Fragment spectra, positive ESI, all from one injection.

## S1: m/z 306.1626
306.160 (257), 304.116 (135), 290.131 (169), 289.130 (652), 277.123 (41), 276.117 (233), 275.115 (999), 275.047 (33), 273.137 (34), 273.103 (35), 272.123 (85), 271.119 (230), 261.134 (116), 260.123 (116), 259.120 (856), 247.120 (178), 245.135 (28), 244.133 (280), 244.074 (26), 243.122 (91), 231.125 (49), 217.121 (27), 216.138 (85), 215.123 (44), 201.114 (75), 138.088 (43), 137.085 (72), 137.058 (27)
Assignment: Likely formula C15H20N4O3 ([M+H]+, ion C15H21N4O3+). What was isolated is the M+1 isotope of that ion. Retention 156 s.

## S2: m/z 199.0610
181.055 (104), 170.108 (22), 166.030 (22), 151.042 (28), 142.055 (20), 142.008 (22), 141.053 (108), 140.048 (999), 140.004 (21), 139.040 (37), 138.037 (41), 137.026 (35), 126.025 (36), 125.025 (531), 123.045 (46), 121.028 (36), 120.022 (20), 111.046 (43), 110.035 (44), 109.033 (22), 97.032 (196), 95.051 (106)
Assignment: Ranked ion formulas (unconfirmed): C10H7N4O+ (score 0.20, explains 44%). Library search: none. Retention 152 s.

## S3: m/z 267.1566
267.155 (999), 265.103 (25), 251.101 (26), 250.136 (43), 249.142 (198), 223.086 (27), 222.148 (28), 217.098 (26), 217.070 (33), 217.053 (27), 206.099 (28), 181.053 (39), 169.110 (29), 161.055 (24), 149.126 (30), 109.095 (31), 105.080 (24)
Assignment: Best ion formula, uncertain: C13H24NaO4+. A better scan would help confirm this. Retention 195 s.

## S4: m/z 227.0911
217.063 (63), 182.057 (164), 181.087 (91, C10H13O3+ (loss of CH2O2)), 181.050 (999, C9H9O4+ (loss of C2H6O)), 179.065 (99), 171.067 (84), 155.096 (55), 153.057 (76), 144.105 (52), 142.018 (62), 140.048 (301), 140.027 (64), 128.116 (46), 125.061 (91), 110.046 (95), 108.021 (44), 103.061 (44), 95.079 (44)
Assignment: Best ion formula, uncertain: C11H15O5+. The call may need more than this one scan. Retention 156 s.
Structure candidates for C11H14O5 [M+H]+, most likely first: COc1cc(C(=O)CCO)cc(OC)c1O (0.35); 3-hydroxy-1-(3-hydroxy-4,5-dimethoxyphenyl)propan-1-one, COc1cc(C(=O)CCO)cc(O)c1OC (0.03); none of these (0.62)

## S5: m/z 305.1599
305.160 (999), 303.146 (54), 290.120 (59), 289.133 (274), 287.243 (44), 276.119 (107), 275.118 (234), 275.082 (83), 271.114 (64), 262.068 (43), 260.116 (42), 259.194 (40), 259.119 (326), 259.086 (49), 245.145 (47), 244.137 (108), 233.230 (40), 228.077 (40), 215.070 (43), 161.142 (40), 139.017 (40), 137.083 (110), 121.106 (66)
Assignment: Composition C15H21N4O3+; not identified further. A better scan would help confirm this. Retention 147 s.

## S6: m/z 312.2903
296.288 (60), 295.282 (210), 294.279 (999, C19H36NO+ (loss of H2O)), 294.209 (78), 276.261 (120), 267.279 (83), 266.282 (165, C18H36N+ (loss of CH2O2)), 265.265 (62), 264.272 (174), 264.206 (64), 262.252 (103, C18H32N+ (loss of CH6O2)), 259.168 (44), 247.238 (64), 229.073 (45), 226.231 (52), 205.200 (89), 187.897 (48), 127.073 (54), 125.107 (47), 121.103 (129), 119.081 (59), 117.069 (54, C9H9+), 110.106 (42), 109.107 (164), 107.087 (99, C8H11+), 98.108 (61), 97.098 (42)
Assignment: Composition C19H38NO2+; not identified further. A better scan would help confirm this. Retention 317 s.

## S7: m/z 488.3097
488.315 (77, precursor), 461.232 (37), 447.276 (35), 447.251 (27), 446.265 (183, C20H42NNaO6P+ (loss of C3H6)), 445.268 (999, C21H43NaO6P+ (loss of C2H5N)), 445.121 (31), 443.256 (35), 428.243 (24), 427.254 (138, C21H41NaO5P+ (loss of C2H7NO)), 366.300 (65), 365.299 (215, C21H42NaO3+), 190.964 (23), 145.996 (39), 120.963 (39)
Assignment: Likely formula C23H48NO6P ([M+Na]+, ion C23H48NNaO6P+). Retention 368 s.

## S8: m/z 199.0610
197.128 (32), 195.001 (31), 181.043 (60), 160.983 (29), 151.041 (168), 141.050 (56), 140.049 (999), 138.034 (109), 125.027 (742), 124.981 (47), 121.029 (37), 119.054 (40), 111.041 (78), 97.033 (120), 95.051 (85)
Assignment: Ranked ion formulas (unconfirmed): C10H7N4O+ (score 0.35, explains 48%). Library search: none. Retention 149 s.

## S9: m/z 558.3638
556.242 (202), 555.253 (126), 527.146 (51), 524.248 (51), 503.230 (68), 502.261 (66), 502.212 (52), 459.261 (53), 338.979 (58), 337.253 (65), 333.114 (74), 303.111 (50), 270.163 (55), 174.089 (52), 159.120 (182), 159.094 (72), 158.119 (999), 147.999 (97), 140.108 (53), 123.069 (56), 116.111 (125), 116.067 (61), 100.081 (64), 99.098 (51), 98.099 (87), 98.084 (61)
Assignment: Best ion formula, uncertain: C29H52NO9+. Some main peaks are unassigned, so the spectrum may be mixed. Retention 268 s.

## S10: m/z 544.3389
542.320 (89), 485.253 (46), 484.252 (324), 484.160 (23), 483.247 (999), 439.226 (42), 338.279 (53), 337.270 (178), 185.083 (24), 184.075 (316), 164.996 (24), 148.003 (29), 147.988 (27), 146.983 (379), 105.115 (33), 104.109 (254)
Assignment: Composition C28H51NO7P+; not identified further. Some main peaks are unassigned, so the spectrum may be mixed. Retention 344 s.

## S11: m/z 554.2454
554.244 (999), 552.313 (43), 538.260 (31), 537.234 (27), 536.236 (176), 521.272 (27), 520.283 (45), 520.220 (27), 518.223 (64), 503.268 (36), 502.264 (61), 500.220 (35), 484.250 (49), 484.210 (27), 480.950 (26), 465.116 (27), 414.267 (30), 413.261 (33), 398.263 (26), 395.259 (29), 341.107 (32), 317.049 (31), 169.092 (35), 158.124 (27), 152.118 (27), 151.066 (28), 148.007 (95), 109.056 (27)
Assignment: Best ion formula, uncertain: C29H36N3O8+. A better scan would help confirm this. Retention 263 s.

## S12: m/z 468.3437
466.322 (79), 465.306 (55), 457.180 (43), 443.262 (43), 425.305 (43, C21H46O6P+ (loss of C2H5N)), 409.207 (47), 388.378 (46, C23H50NO3+ (loss of HPO3)), 348.308 (44), 335.241 (43), 327.321 (88), 313.327 (54), 312.326 (233, C20H42NO+), 312.250 (51), 295.317 (329), 294.314 (999, C20H40N+), 294.181 (49, C13H29NO4P+), 228.089 (49), 216.965 (44), 184.075 (46), 173.023 (159), 171.097 (48), 162.022 (53), 155.014 (180), 151.148 (47, C11H19+), 149.140 (42), 140.069 (58), 98.985 (285, H4O4P+), 95.069 (49)
Assignment: Probably LPE O-18:0, C23H50NO6P, as [M+H]+. Retention 387 s.

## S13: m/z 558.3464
506.316 (94), 505.316 (374), 504.311 (999), 380.302 (143), 379.300 (473), 351.294 (92), 281.229 (131), 269.190 (66), 255.211 (205), 254.201 (62), 253.196 (212), 250.111 (208, C10H20NO4S+), 241.195 (270, C18H25+), 228.186 (66), 227.180 (223, C17H23+), 215.177 (89, C16H23+), 213.164 (288, C16H21+), 201.162 (123, C15H21+), 199.150 (143, C12H23S+), 187.150 (86, C11H23S+), 185.130 (104), 173.133 (83, C13H17+), 171.117 (73, C13H15+), 161.131 (81, C12H17+), 159.119 (254, C9H19S+), 157.103 (75, C9H17S+), 145.105 (284, C8H17S+), 126.025 (269)
Assignment: Tentatively CC(CCCC(C)C1CCC2C3C(O)CC4CC(O)CCC4(C)C3CC(O)C12C)C(=O)NCCS(=O)(=O)O or a related isomer (C29H51NO7S, [M+H]+). Retention 297 s.
Structure candidates for C29H51NO7S [M+H]+, most likely first: CC(CCCC(C)C1CCC2C3C(O)CC4CC(O)CCC4(C)C3CC(O)C12C)C(=O)NCCS(=O)(=O)O (0.27); CC(CCCC(C)C1C(O)CC2C3C(O)CC4CC(O)CCC4(C)C3CCC21C)C(=O)NCCS(=O)(=O)O (in silico) (0.06); CC(CCCC(C)C1CCC2C3C(O)CC4CC(O)CC(O)C4(C)C3CCC12C)C(=O)NCCS(=O)(=O)O (0.05); none of these (0.62)

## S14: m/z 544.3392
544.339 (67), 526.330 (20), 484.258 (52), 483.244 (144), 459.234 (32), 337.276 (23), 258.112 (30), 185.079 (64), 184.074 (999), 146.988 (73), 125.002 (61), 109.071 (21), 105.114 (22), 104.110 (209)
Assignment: Probably LPC 20:4, C28H50NO7P, as [M+H]+. Retention 349 s.

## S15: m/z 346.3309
346.330 (169, precursor), 328.315 (415), 328.215 (76), 311.318 (235), 310.313 (999, C20H40NO+ (loss of 2 H2O)), 299.307 (71), 298.307 (400, C19H40NO+ (loss of CH4O2)), 293.292 (89), 292.300 (418, C20H38N+ (loss of 3 H2O)), 285.285 (68), 282.318 (210, C19H40N+ (loss of CH2O2 + H2O)), 280.298 (235, C19H38N+ (loss of CH6O3)), 271.146 (176), 215.073 (127), 203.136 (68), 198.212 (107), 189.116 (99), 184.078 (74), 171.105 (71), 164.003 (64), 153.097 (108), 151.073 (74), 135.083 (184), 125.099 (584), 119.087 (91, C9H11+), 109.105 (125), 107.090 (153), 97.101 (152, C7H13+)
Assignment: Likely formula C20H43NO3 ([M+H]+, ion C20H44NO3+). A better scan would help confirm this. Retention 341 s.

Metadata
Source given for the study: animalia
Acquired on: maXis
Preparation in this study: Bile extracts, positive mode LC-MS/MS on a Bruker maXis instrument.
Sample metadata: material: bile; method: positive mode LC-MS/MS, maXis
Dataset: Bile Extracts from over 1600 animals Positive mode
Tags: Bile Acids, Animals, Bile Salts
Repository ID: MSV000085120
